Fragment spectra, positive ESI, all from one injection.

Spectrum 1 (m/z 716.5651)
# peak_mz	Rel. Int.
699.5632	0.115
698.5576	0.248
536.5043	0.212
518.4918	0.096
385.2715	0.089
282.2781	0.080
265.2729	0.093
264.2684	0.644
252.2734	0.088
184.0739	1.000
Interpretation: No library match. No confident formula. Losses from the precursor: H2O to 698.5576, C6H12O6 to 536.5043. RT 12.4 min.

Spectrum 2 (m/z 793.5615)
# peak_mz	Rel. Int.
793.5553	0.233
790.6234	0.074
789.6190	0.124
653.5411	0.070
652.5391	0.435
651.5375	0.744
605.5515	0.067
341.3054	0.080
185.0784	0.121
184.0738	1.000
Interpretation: Ion formula probably C45H79NO8P+. The selected precursor is its M+1 isotope peak. Confidence 0.68. RT 12.4 min.

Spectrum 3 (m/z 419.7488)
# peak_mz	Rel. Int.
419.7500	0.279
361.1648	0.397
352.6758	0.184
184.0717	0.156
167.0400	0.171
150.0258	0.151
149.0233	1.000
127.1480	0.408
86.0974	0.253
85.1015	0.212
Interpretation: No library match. No confident formula. Fragments with one fitting formula: 127.1480 C9H19+, 86.0974 C5H12N+, 85.1015 C6H13+. RT 12.3 min.

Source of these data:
Source: Mus musculus
Instrument: maXis
Treatment: Streptococcus with PIC
Material: placenta
Title: CalTech murine model autism study
Accession: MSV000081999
